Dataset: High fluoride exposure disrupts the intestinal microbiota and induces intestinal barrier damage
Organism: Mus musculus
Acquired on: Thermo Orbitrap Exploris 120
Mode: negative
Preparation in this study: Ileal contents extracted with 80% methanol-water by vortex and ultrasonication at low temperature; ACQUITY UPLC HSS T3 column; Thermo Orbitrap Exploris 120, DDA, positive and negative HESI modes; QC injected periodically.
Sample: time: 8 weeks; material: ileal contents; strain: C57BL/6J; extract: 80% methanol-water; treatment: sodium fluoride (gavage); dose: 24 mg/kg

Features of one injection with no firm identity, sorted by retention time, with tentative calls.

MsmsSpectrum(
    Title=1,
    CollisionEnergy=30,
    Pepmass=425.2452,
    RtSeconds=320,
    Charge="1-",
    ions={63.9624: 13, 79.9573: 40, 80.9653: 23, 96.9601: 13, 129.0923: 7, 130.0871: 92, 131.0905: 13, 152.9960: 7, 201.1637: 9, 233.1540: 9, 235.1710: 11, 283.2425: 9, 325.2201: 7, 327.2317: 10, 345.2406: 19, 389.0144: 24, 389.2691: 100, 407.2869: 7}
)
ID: Best ion formula, uncertain: C24H38ClO4-.

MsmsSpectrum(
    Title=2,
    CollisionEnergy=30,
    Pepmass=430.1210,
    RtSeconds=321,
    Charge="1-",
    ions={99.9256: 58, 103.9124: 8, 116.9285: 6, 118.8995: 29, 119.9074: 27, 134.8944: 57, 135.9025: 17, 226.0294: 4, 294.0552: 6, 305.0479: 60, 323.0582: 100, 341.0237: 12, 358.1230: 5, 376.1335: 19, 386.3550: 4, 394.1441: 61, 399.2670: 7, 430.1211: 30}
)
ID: Formula candidates: C26H21ClNO3- 0.08. Mass differences fit HCl to 394.1441.

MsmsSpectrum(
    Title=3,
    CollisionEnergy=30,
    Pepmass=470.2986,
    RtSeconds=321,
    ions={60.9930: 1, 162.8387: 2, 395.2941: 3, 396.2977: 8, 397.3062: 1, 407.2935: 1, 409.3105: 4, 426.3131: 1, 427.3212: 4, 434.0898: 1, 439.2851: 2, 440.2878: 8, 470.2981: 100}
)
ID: Ion formula C29H41O5-; adduct and structure open. The selected precursor is its M+1 isotope peak.

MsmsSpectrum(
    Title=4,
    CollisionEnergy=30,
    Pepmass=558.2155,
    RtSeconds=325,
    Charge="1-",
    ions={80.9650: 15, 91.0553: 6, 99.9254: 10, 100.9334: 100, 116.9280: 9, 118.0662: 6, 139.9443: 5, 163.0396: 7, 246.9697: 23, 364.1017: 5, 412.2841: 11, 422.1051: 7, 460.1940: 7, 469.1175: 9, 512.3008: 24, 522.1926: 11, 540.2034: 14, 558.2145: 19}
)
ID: Low-mass fragments fit 118.0662 C8H8N-, 91.0553 C7H7-.

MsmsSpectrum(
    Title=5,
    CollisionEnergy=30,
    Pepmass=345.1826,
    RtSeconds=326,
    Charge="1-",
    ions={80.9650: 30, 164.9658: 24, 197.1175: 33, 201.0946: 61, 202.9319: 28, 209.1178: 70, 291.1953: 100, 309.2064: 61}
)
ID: Ion C18H30ClO4-, likely [M+Cl]- of C18H30O4; structure open. Class: Fatty Acyls. Another ion of the same compound would help confirm this. Confidence 0.90.
Annotated peaks: m/z 197.1175 C11H17O3-; m/z 209.1178 C12H17O3-; m/z 291.1953 C18H27O3-; m/z 309.2064 C18H29O4-

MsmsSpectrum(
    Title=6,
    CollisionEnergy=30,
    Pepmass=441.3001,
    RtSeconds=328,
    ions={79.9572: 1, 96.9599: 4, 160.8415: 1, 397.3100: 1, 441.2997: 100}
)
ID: Best ion formula, uncertain: C28H41O4-. Another ion of the same compound would help confirm this.

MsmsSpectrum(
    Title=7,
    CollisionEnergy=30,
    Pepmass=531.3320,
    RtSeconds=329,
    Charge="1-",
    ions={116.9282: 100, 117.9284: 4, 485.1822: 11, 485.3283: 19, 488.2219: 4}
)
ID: Best ion formula, uncertain: C31H47O7-. Much of the strong signal is not assigned to this ion.

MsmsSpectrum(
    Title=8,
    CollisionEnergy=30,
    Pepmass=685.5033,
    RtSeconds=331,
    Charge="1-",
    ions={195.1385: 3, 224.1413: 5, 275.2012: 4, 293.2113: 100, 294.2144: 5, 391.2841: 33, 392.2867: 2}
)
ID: Formula candidates: C42H69O7- 0.90. Top candidate: [M-H]- of C42H70O7. Assuming C42H69O7-: assigned ions: 391.2841 C24H39O4-, 293.2113 C18H29O3-, 275.2012 C18H27O2-.
